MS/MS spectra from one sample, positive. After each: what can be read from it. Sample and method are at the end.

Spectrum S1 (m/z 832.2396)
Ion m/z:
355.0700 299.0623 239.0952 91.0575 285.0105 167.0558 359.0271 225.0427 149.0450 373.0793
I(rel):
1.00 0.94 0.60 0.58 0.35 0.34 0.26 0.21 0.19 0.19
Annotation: Likely siloxane background ion. It comes off at 7.8 min.

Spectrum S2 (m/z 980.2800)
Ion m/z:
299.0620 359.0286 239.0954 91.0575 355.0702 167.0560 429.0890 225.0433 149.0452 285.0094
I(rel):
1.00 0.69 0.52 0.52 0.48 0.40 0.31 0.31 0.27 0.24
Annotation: Likely siloxane background ion. It comes off at 7.6 min.

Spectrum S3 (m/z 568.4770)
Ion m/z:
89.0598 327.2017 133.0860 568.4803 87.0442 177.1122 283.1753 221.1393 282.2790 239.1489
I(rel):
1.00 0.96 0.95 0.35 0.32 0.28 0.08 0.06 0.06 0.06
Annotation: Ion C30H66NO8+, likely [M+NH4]+ of C30H62O8; structure open. It comes off at 6.7 min.
Possible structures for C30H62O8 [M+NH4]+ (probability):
  CCCCCCCCCCCCCCCCOCCOCCOCCOCCOCCOCCOCCO 43%
  CCCCCCCCC(CCCCCC)COCCOCCOCCOCCOCCOCCOCCO 4%
  not listed 53%
Annotated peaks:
  568.4803 C30H66NO8+ (precursor)
  327.2017 C14H31O8+
  283.1753 C12H27O7+
  282.2790 C18H36NO+
  239.1489 C10H23O6+
  87.0442 C4H7O2+

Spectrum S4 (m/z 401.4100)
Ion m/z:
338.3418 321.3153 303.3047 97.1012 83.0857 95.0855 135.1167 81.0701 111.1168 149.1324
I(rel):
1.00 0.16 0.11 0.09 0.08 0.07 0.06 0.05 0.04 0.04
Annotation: Ion formula probably C24H53N2O2+. It comes off at 6.5 min.
Annotated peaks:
  338.3418 C22H44NO+ (C2H9NO lost)
  149.1324 C11H17+
  135.1167 C10H15+
  111.1168 C8H15+
  97.1012 C7H13+
  95.0855 C7H11+
  83.0857 C6H11+
  81.0701 C6H9+

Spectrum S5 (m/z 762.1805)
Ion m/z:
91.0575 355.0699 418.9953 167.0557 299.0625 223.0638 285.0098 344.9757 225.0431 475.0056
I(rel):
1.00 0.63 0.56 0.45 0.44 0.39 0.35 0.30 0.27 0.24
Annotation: Likely siloxane background ion. It comes off at 7.4 min.

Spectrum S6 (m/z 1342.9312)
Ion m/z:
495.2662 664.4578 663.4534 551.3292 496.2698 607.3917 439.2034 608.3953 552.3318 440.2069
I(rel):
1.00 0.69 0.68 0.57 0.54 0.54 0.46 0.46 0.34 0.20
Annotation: Ion formula C84H130NO8P2+; adduct and structure open. Another ion of the same compound would help confirm this. Much of the strong signal is not assigned to this ion. It comes off at 6.9 min.

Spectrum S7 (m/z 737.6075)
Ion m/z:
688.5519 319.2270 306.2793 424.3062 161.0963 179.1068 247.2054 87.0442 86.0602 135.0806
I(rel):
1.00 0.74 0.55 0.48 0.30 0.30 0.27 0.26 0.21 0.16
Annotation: Tentative formulas, best first: C43H81N2O7+ (score 0.10, explains 94%). Fragments with one fitting formula: 135.0806 C9H11O+, 87.0442 C4H7O2+, 86.0602 C4H8NO+. It comes off at 7.3 min.

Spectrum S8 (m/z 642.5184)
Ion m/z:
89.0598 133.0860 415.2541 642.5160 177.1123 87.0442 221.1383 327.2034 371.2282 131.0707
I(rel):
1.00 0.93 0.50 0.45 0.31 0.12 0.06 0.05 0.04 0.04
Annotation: Ion C33H72NO10+, likely [M+NH4]+ of C33H68O10; structure open. It comes off at 6.4 min.
Possible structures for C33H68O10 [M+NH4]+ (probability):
  CCCCCCCCCCCCCCCOCCOCCOCCOCCOCCOCCOCCOCCOCCO 46%
  CCCCCCCCCCCCCC(C)OCCOCCOCCOCCOCCOCCOCCOCCOCCO (in silico) 3%
  not listed 51%
Annotated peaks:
  642.5160 C33H72NO10+ (precursor)
  415.2541 C18H39O10+
  371.2282 C16H35O9+
  221.1383 C10H21O5+
  177.1123 C8H17O4+
  89.0598 C4H9O2+
  87.0442 C4H7O2+

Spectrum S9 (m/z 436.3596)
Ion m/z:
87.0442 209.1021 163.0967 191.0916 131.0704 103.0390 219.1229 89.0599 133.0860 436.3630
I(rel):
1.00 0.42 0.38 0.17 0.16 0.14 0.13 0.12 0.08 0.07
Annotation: Fragments with one fitting formula: 131.0704 C6H11O3+, 103.0390 C4H7O3+, 89.0599 C4H9O2+, 87.0442 C4H7O2+. It comes off at 6.4 min.

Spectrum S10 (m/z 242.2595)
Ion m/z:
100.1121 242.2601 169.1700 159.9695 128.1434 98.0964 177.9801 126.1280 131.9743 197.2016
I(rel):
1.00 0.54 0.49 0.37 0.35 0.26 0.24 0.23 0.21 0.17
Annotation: Ion C14H32N3+, likely [M+H]+ of C14H31N3; structure open. It comes off at 8.1 min.
Annotated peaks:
  242.2601 C14H32N3+ (precursor)
  197.2016 C12H25N2+ (C2H7N lost)
  169.1700 C10H21N2+ (C4H11N lost)
  128.1434 C8H18N+
  126.1280 C8H16N+
  100.1121 C6H14N+
  98.0964 C6H12N+

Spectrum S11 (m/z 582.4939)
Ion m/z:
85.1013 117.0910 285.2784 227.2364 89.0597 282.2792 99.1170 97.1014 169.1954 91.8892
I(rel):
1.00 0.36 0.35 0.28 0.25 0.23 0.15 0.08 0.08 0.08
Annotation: Ion formula probably C31H68NO8+. It comes off at 7.4 min.
Annotated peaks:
  285.2784 C18H37O2+
  282.2792 C18H36NO+
  227.2364 C15H31O+
  169.1954 C12H25+
  117.0910 C6H13O2+
  99.1170 C7H15+
  97.1014 C7H13+
  85.1013 C6H13+

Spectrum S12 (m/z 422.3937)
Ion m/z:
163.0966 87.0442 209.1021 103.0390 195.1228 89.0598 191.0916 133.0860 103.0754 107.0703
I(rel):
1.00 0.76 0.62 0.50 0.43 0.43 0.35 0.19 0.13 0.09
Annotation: Fragments with one fitting formula: 107.0703 C4H11O3+, 103.0754 C5H11O2+, 103.0390 C4H7O3+, 89.0598 C4H9O2+, 87.0442 C4H7O2+. It comes off at 6.5 min.

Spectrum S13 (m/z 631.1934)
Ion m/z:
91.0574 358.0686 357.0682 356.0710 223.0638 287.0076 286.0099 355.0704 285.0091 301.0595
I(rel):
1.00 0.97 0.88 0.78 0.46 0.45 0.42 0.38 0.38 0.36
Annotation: No confident match or formula. It comes off at 6.9 min.

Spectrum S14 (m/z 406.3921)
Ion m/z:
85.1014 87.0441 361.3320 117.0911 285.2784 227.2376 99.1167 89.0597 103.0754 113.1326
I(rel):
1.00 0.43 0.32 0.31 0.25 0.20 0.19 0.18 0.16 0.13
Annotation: Fragments with one fitting formula: 117.0911 C6H13O2+, 113.1326 C8H17+, 103.0754 C5H11O2+, 99.1167 C7H15+, 89.0597 C4H9O2+, 87.0441 C4H7O2+, 85.1014 C6H13+. It comes off at 7.0 min.

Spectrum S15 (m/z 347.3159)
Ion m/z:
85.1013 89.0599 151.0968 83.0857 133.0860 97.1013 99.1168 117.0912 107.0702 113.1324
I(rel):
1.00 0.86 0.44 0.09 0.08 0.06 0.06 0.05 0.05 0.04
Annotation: Ion C20H43O4+, likely [M+H]+ of C20H42O4; structure open. Likely class: Organooxygen compounds. It comes off at 6.8 min.
Possible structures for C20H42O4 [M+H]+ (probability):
  2-[2-(2-tetradecoxyethoxy)ethoxy]ethanol, CCCCCCCCCCCCCCOCCOCCOCCO 16%
  CCCCCCCCCCCCOCCOCC(C)OCC(C)O (in silico) 5%
  not listed 79%
Annotated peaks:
  151.0968 C6H15O4+
  117.0912 C6H13O2+
  113.1324 C8H17+
  107.0702 C4H11O3+
  99.1168 C7H15+
  97.1013 C7H13+
  85.1013 C6H13+
  83.0857 C6H11+

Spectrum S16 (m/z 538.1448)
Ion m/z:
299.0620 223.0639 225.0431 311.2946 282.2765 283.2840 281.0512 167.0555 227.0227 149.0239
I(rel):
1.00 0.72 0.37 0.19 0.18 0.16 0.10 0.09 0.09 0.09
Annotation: Likely siloxane background ion. It comes off at 7.2 min.

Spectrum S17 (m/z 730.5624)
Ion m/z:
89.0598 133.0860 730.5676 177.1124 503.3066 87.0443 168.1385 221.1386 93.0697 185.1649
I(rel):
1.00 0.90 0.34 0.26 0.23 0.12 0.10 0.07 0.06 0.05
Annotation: Fragments with one fitting formula: 168.1385 C10H18NO+, 93.0697 C7H9+, 89.0598 C4H9O2+, 87.0443 C4H7O2+. It comes off at 6.4 min.

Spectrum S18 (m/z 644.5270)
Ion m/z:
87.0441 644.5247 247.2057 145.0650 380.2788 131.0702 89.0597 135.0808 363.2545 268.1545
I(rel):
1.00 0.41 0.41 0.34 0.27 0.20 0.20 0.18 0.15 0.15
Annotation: Ion formula probably C40H70NO5+. It comes off at 7.1 min.
Annotated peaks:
  644.5247 C40H70NO5+ (precursor)
  380.2788 C22H38NO4+
  363.2545 C22H35O4+
  268.1545 C14H22NO4+
  247.2057 C17H27O+
  145.0650 C10H9O+
  135.0808 C9H11O+
  131.0702 C6H11O3+
  87.0441 C4H7O2+

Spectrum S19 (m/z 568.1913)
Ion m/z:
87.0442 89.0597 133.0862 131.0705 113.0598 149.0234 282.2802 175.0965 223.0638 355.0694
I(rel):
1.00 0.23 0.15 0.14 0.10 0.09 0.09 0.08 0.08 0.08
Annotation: Tentative formulas, best first: C19H38NO16S+ (score 0.08, explains 92%). Fragments with one fitting formula: 131.0705 C6H11O3+, 113.0598 C6H9O2+, 89.0597 C4H9O2+, 87.0442 C4H7O2+. It comes off at 6.5 min.

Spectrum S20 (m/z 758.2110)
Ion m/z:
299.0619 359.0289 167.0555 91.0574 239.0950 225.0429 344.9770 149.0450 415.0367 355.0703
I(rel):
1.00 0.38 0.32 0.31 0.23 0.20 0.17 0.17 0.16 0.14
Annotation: Likely siloxane background ion. It comes off at 7.6 min.

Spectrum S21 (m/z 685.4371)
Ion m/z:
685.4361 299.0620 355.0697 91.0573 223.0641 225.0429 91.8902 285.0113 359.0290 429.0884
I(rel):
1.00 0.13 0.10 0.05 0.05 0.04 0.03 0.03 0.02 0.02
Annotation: Likely siloxane background ion. It comes off at 6.8 min.

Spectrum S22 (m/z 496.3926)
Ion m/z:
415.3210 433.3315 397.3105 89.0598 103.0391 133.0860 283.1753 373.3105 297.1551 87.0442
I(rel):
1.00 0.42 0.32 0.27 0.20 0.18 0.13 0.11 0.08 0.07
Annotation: Fragments with one fitting formula: 103.0391 C4H7O3+, 89.0598 C4H9O2+, 87.0442 C4H7O2+. It comes off at 6.4 min.

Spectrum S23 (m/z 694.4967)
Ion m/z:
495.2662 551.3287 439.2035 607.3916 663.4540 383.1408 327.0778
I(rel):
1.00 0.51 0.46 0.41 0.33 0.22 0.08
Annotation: Tentative formulas, best first: C43H69NO4P+ (score 0.11, explains 100%). Losses from the precursor: CH5N to 663.4540. It comes off at 6.8 min.

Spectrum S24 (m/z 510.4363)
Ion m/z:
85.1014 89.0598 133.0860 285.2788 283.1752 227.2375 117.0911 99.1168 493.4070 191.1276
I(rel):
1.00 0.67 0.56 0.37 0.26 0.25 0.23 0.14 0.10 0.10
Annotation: Tentatively CCCCCCCCCCCCCCCOCCOCCOCCOCCOCCOCCO or a related isomer (C27H56O7, [M+NH4]+). Likely class: Organooxygen compounds. It comes off at 6.9 min.
Possible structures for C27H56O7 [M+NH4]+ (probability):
  CCCCCCCCCCCCCCCOCCOCCOCCOCCOCCOCCO 29%
  CCCCCCCCCCCCOCC(C)OCC(C)OCC(C)OCCOCCOCCO 8%
  CCCCCCCCCCCCCOCCOCCOCCOCCOCCOCCOCC 4%
  not listed 59%
Annotated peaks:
  283.1752 C12H27O7+
  227.2375 C15H31O+
  191.1276 C9H19O4+
  117.0911 C6H13O2+
  99.1168 C7H15+
  85.1014 C6H13+

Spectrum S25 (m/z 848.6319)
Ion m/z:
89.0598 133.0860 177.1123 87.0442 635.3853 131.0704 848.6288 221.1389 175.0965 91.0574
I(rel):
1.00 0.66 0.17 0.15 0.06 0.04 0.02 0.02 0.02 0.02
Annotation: Ion formula probably C42H90NO15+. It comes off at 6.6 min.
Possible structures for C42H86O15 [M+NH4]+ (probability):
  CCCCCCCCCCCCCCOCCOCCOCCOCCOCCOCCOCCOCCOCCOCCOCCOCCOCCOCCO 46%
  not listed 54%
Annotated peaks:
  848.6288 C42H90NO15+ (precursor)
  635.3853 C28H59O15+
  177.1123 C8H17O4+
  131.0704 C6H11O3+
  89.0598 C4H9O2+
  87.0442 C4H7O2+

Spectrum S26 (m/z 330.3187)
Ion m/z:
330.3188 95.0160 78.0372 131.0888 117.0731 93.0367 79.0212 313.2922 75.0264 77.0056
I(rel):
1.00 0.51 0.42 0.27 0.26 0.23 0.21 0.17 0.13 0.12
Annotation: Losses from the precursor: NH3 to 313.2922. It comes off at 7.6 min.

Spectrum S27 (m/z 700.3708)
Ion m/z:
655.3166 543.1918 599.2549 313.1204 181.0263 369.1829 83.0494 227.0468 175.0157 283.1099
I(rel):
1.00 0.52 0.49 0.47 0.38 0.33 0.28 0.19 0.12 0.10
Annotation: Fragments with one fitting formula: 83.0494 C5H7O+. It comes off at 6.8 min.

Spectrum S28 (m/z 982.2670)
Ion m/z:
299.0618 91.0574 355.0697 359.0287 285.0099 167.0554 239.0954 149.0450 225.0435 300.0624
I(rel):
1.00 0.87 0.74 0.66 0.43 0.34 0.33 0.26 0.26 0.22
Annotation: Likely siloxane background ion. It comes off at 7.9 min.

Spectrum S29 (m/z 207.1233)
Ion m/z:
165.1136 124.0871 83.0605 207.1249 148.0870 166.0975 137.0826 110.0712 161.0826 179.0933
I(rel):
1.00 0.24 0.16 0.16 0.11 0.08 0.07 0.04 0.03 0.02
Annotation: Ion C10H15N4O+, likely [M+H]+ of C10H14N4O; structure open. It comes off at 8.0 min.
Annotated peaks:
  207.1249 C10H15N4O+ (precursor)
  166.0975 C8H12N3O+ (C2H3N lost)
  165.1136 C8H13N4+ (C2H2O lost)
  148.0870 C8H10N3+ (C2H5NO lost)
  137.0826 C6H9N4+ (C4H6O lost)
  124.0871 C6H10N3+ (C4H5NO lost)
  83.0605 C4H7N2+

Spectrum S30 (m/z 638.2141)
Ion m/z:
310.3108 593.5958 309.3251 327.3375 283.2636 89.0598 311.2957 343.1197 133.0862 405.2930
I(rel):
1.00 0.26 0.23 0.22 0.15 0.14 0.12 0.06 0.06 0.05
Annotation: Fragments with one fitting formula: 89.0598 C4H9O2+. It comes off at 7.9 min.

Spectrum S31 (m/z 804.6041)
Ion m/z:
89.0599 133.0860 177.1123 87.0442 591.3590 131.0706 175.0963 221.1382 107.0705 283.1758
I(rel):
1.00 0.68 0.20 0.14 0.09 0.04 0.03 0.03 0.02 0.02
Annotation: Ion formula probably C40H86NO14+. Likely class: Organooxygen compounds. It comes off at 6.6 min.
Possible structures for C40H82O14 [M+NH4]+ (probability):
  CCCCCCCCCCCCCCOCCOCCOCCOCCOCCOCCOCCOCCOCCOCCOCCOCCOCCO 42%
  not listed 58%
Annotated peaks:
  591.3590 C26H55O14+
  177.1123 C8H17O4+
  131.0706 C6H11O3+
  89.0599 C4H9O2+
  87.0442 C4H7O2+

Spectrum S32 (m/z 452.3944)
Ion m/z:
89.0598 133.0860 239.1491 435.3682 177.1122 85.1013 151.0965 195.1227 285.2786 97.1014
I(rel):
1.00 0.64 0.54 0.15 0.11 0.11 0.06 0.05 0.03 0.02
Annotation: Likely CCCCCCCCCCCCCCOCCOCCOCCOCCOCCO or a close isomer (C24H50O6, [M+NH4]+). Likely class: Organooxygen compounds. It comes off at 6.8 min.
Possible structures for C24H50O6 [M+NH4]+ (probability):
  CCCCCCCCCCCCCCOCCOCCOCCOCCOCCO 74%
  not listed 26%
Annotated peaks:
  435.3682 C24H51O6+ (NH3 lost)
  239.1491 C10H23O6+
  195.1227 C8H19O5+
  151.0965 C6H15O4+
  85.1013 C6H13+

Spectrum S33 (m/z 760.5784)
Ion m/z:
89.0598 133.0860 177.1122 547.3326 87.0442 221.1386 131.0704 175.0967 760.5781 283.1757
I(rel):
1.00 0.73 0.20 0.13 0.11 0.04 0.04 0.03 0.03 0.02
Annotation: Ion C38H82NO13+, likely [M+NH4]+ of C38H78O13; structure open. Likely class: Organooxygen compounds. It comes off at 6.6 min.
Possible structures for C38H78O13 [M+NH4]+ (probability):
  CCCCCCCCCCCCCCOCCOCCOCCOCCOCCOCCOCCOCCOCCOCCOCCOCCO 36%
  CCCCCCCCCCCCC(C)OCCOCCOCCOCCOCCOCCOCCOCCOCCOCCOCCOCCO (in silico) 3%
  not listed 61%
Annotated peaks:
  760.5781 C38H82NO13+ (precursor)
  547.3326 C24H51O13+
  221.1386 C10H21O5+
  177.1122 C8H17O4+
  131.0704 C6H11O3+
  89.0598 C4H9O2+
  87.0442 C4H7O2+

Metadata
Mass spectrometer: Q Exactive
Study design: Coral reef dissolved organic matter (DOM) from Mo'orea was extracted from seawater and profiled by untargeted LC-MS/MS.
Run type: blank
Method: Q Exactive LC-MS/MS, PPL extract
Project: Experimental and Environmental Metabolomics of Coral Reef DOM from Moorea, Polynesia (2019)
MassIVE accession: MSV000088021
